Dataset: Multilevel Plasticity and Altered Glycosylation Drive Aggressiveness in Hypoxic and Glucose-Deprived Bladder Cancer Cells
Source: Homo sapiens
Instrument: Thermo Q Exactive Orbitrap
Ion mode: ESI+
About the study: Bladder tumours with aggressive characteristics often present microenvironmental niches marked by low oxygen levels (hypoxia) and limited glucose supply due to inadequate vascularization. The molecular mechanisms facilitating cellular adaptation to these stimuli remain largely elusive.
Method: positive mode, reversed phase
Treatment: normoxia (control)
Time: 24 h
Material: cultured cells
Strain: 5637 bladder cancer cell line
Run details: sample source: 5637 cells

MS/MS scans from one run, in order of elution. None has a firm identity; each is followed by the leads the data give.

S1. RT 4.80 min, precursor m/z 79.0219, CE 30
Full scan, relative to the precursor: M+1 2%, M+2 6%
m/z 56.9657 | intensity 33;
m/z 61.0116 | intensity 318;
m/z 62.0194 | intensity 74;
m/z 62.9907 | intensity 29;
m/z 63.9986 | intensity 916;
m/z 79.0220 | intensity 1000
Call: Tentative composition C2H7OS+. Estimated probability 0.90.
Annotated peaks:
79.0220: C2H7OS+ (precursor)
61.0116: C2H5S+ (loss of H2O)
Ranked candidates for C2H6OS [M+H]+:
Dimethyl sulfoxide, C[S+](C)[O-] (41%)
2-Mercaptoethanol, OCCS (4%)
something else (55%)

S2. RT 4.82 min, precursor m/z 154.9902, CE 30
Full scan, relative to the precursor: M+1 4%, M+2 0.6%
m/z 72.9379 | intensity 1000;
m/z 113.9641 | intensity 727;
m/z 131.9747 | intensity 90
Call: Likely inorganic or metal-containing ion. Estimated probability 0.80.

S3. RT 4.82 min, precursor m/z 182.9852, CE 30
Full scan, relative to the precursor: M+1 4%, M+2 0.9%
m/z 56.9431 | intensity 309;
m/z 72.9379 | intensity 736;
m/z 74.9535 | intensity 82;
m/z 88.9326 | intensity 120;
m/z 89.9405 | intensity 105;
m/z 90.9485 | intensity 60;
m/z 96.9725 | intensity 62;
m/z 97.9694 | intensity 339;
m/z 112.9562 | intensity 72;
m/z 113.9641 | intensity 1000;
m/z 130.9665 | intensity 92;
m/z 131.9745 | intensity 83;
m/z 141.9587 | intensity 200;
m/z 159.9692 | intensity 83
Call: Likely inorganic or metal-containing ion. Estimated probability 0.80.

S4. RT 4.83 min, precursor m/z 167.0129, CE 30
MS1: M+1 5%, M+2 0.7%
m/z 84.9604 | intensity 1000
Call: Likely inorganic or metal-containing ion. Estimated probability 0.80.

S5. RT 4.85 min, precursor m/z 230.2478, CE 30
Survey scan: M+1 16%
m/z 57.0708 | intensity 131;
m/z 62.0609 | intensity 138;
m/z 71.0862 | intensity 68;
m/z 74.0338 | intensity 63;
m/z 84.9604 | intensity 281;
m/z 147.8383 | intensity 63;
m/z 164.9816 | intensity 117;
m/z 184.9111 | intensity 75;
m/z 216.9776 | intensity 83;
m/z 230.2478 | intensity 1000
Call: Tentative composition C14H32NO+.

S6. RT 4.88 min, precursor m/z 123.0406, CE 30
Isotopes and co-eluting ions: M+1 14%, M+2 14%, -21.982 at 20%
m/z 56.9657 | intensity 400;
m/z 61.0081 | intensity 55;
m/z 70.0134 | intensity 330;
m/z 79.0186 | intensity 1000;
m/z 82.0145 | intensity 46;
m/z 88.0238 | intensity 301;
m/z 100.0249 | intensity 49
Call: Likely magnesium adduct ion: MgC4H7N2O+. Estimated probability 0.75.

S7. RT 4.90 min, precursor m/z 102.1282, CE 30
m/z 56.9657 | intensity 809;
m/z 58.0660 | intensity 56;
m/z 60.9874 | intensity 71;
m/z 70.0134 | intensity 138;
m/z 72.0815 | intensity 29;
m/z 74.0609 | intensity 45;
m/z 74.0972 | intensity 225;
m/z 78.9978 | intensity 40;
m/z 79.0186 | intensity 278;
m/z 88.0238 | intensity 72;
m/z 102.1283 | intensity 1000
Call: Tentative composition C6H16N+. This spectrum alone may not be enough to confirm it. The spectrum may be mixed.

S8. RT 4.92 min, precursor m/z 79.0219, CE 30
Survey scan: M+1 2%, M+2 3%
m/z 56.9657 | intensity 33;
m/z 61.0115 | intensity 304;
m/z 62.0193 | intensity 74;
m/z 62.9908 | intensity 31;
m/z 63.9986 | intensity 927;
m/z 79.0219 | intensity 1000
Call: Tentative composition C2H7OS+. Estimated probability 0.90.
Annotated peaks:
79.0219: C2H7OS+ (precursor)
61.0115: C2H5S+ (loss of H2O)
Ranked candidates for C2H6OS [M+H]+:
Dimethyl sulfoxide, C[S+](C)[O-] (41%)
2-Mercaptoethanol, OCCS (4%)
something else (55%)

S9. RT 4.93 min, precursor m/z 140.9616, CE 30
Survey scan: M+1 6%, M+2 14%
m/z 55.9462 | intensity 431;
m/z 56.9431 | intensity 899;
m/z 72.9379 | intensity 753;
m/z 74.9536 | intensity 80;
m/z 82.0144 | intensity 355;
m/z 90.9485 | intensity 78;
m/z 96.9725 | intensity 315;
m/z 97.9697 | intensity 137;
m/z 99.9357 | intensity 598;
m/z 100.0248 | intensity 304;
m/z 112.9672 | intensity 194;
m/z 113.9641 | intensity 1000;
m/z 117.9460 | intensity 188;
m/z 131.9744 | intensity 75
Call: Likely inorganic or metal-containing ion. Estimated probability 0.80.

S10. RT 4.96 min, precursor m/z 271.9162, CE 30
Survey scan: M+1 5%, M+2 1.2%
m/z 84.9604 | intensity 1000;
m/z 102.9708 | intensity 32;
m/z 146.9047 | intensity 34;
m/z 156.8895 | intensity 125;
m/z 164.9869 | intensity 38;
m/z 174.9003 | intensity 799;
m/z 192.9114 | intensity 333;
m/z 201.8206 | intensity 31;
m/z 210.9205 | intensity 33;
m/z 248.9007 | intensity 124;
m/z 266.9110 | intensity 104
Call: Likely inorganic or metal-containing ion. Estimated probability 0.80.

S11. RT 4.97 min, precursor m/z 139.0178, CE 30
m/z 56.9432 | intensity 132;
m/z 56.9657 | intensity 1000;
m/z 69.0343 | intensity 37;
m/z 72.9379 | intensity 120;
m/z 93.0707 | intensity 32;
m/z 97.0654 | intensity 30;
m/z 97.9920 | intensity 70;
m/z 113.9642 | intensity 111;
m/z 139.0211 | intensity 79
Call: Likely inorganic or metal-containing ion. Estimated probability 0.80. The spectrum may be mixed.

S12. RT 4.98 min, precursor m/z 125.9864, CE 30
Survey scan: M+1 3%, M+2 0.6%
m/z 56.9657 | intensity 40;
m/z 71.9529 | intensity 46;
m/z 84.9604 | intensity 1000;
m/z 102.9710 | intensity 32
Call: Likely inorganic or metal-containing ion. Estimated probability 0.65.

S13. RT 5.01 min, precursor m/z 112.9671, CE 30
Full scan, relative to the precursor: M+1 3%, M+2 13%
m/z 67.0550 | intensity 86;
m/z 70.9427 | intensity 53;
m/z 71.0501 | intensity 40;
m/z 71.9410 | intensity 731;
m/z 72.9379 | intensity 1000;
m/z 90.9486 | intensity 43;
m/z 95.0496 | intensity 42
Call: Likely inorganic or metal-containing ion. Estimated probability 0.80.

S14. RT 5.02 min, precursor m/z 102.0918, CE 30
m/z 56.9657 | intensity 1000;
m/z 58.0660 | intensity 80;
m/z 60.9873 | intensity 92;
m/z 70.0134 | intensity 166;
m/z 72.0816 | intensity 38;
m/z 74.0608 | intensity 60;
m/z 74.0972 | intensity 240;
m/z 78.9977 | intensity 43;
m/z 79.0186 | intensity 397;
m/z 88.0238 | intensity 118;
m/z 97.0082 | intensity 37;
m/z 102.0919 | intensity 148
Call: Tentative composition C5H12NO+. This spectrum alone may not be enough to confirm it. Much of the strong signal is not assigned to this ion. The spectrum may be mixed.

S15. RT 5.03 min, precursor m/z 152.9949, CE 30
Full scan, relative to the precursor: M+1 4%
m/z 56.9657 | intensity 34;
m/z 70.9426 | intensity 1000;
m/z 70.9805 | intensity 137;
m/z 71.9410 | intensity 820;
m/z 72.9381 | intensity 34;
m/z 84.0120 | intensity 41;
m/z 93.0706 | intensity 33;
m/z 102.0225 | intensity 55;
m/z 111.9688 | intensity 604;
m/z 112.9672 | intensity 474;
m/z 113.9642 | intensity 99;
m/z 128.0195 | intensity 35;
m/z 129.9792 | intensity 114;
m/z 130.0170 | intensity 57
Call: Likely inorganic or metal-containing ion. Estimated probability 0.80.
